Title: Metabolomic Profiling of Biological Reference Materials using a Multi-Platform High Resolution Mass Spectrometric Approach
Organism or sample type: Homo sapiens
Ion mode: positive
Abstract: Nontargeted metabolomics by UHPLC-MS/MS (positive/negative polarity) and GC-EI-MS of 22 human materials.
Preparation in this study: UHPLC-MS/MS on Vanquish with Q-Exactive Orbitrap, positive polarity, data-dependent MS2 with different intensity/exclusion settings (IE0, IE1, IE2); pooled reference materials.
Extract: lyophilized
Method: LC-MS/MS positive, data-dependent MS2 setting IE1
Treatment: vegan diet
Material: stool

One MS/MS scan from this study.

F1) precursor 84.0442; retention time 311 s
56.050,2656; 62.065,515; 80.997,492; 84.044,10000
Ion C4H6NO+, likely [M+H]+ of C4H5NO; structure open. Confidence 0.84.
Peak formulas, by exact mass: 56.050 C3H6N+ (CO lost); 84.044 precursor
